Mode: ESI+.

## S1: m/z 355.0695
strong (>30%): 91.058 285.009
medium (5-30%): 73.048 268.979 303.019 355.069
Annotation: Likely siloxane background ion. Estimated probability 0.95. RT 142 s.

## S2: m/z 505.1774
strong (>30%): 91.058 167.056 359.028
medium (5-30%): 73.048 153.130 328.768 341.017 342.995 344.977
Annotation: Likely siloxane background ion. Estimated probability 0.95. RT 147 s.

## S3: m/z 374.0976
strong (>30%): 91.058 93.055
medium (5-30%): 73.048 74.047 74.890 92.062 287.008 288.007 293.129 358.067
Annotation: Formula candidates: C15H18F2N3O4S+ 0.59. Top candidate: [M+H]+ of C15H17F2N3O4S. Under C15H18F2N3O4S+: peaks explained: 358.067 C14H14F2N3O4S+, 93.055 C3H9O3+, 91.058 C4H11S+. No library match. RT 146 s.

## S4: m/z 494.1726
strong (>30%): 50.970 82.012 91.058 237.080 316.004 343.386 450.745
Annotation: Likely siloxane background ion. This scan alone may not settle the call. Estimated probability 0.93. RT 144 s.

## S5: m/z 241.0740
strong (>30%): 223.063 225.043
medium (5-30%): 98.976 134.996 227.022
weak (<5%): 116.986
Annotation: Likely siloxane background ion. Estimated probability 0.95. RT 143 s.

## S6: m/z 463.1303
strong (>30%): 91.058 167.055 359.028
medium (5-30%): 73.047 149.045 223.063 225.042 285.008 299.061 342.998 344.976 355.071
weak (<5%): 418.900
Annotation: Tentative composition C23H22F3N2O3S+. Likely class: Organooxygen compounds. Estimated probability 0.90. RT 148 s.
Peak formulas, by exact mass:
- 91.058: C4H11S+
- 223.063: C14H9NO2+•

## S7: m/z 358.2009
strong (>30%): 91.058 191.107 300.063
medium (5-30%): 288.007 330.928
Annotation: Tentative composition C21H28NO4+. RT 143 s.

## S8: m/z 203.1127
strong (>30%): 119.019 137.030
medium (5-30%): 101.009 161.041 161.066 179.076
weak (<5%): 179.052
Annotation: Likely magnesium adduct ion: MgC8H19O4+. Estimated probability 0.80. RT 138 s.

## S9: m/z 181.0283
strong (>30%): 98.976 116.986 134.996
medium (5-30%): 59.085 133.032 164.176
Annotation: Likely inorganic or metal-containing ion. Estimated probability 0.80. RT 149 s.

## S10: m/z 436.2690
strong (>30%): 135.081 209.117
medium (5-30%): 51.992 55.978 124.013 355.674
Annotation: Ion C24H38NO6+, likely [M+NH4]+ of C24H34O6; structure open. Likely class: Benzene and substituted derivatives. Estimated probability 0.86. RT 139 s.
Peak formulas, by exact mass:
- 135.081: C9H11O+
- 209.117: C12H17O3+
Candidates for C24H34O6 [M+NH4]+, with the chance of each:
- CC(C)OCC(O)COc1ccc(C(C)(C)c2ccc(OCC(O)CO)cc2)cc1 0.48
- none of these 0.52

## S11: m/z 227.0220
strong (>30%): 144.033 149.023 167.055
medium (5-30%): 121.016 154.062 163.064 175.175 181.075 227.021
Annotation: Likely siloxane background ion. This scan alone may not settle the call. Estimated probability 0.93. RT 139 s.

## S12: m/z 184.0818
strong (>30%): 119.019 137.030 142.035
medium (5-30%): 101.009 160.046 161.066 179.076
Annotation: Likely magnesium adduct ion: MgC7H14NO3+. Estimated probability 0.67. RT 143 s.

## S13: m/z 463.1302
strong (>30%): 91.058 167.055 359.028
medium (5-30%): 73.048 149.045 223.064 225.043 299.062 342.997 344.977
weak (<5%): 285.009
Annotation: Tentative composition C23H22F3N2O3S+. Estimated probability 0.90. RT 139 s.
Peak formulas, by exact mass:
- 91.058: C4H11S+
- 299.062: C16H13NO3S+•

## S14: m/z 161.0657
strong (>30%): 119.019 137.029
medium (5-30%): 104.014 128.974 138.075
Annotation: Likely magnesium adduct ion: MgC5H13O4+. This scan alone may not settle the call. Estimated probability 0.79. RT 145 s.

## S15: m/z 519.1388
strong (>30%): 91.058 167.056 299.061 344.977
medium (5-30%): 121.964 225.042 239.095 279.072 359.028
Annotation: Likely siloxane background ion. Estimated probability 0.95. RT 145 s.

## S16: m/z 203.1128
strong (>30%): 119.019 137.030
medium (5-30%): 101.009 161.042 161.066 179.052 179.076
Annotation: Likely magnesium adduct ion: MgC8H19O4+. Estimated probability 0.80. RT 147 s.

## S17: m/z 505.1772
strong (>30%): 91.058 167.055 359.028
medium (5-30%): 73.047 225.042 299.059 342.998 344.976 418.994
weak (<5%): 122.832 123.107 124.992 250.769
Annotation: Likely siloxane background ion. Estimated probability 0.95. RT 138 s.

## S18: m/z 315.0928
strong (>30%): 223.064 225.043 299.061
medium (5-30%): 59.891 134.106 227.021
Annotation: Likely siloxane background ion. Estimated probability 0.95. RT 138 s.

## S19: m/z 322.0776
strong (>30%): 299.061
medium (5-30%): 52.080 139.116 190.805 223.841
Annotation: Likely siloxane background ion. This scan alone may not settle the call. Estimated probability 0.93. RT 146 s.

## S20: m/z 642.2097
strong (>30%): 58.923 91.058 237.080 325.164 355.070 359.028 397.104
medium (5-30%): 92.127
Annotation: Likely siloxane background ion. This scan alone may not settle the call. Estimated probability 0.93. RT 141 s.

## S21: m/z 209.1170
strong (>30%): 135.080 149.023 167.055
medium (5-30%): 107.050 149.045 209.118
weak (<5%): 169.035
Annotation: Ion formula C12H17O3+; adduct and structure open. Possibly formed in the source. Much of the strong signal is not assigned to this ion. The spectrum may be mixed. RT 143 s.

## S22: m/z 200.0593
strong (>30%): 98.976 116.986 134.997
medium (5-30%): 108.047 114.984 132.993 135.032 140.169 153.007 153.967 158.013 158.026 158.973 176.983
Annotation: Likely calcium adduct ion: CaC8H13N2Na+. Estimated probability 0.68. RT 141 s.

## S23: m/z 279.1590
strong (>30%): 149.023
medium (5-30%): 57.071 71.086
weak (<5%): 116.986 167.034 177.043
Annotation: [M+H]+ of C16H22O4; best candidate, uncertain: MEHP, CCCCC(CC)COC(=O)c1ccccc1C(=O)O. Likely class: Benzene and substituted derivatives. Estimated probability 0.54. RT 148 s.
Peak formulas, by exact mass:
- 57.071: C4H9+
- 71.086: C5H11+
- 149.023: C8H5O3+ (C8H18O lost)
- 167.034: C8H7O4+ (C8H16 lost)
Candidates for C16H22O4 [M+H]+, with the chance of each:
- MEHP, CCCCC(CC)COC(=O)c1ccccc1C(=O)O 0.54
- Dibutyl phthalate, CCCCOC(=O)c1ccccc1C(=O)OCCCC 0.08
- Octyl hydrogen phthalate, CCCCCCCCOC(=O)c1ccccc1C(=O)O 0.06
- Diisobutyl phthalate, CC(C)COC(=O)c1ccccc1C(=O)OCC(C)C 0.04
- none of these 0.28

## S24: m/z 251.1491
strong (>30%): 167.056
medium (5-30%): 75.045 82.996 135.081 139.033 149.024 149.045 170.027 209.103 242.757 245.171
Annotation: No confident formula. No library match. The spectrum may be mixed. RT 140 s.

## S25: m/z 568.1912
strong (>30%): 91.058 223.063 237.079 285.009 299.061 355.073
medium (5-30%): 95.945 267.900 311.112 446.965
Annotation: Likely siloxane background ion. Estimated probability 0.95. RT 143 s.

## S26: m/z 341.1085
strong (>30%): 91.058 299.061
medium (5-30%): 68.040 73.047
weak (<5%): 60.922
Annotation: Likely siloxane background ion. This scan alone may not settle the call. Estimated probability 0.93. RT 140 s.

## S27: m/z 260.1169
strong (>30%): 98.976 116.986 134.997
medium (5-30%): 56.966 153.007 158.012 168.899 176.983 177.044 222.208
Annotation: Likely calcium adduct ion: CaC10H22NO4+. Estimated probability 0.93. RT 147 s.

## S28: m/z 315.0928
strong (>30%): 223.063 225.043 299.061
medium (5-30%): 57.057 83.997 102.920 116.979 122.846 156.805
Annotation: Likely siloxane background ion. Estimated probability 0.95. RT 149 s.

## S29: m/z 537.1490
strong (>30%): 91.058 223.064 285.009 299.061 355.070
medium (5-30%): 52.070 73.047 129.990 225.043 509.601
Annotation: Likely siloxane background ion. Estimated probability 0.95. RT 142 s.

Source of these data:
Organism or sample type: Homo sapiens
MS platform: Thermo Scientific Q Exactive Orbitrap
Clinical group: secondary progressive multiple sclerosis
Method: lipidomics positive mode
Treatment: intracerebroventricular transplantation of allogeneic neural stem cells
Material: cerebrospinal fluid
Time: run-in end (before transplantation)
Sample: time group: REND
Title: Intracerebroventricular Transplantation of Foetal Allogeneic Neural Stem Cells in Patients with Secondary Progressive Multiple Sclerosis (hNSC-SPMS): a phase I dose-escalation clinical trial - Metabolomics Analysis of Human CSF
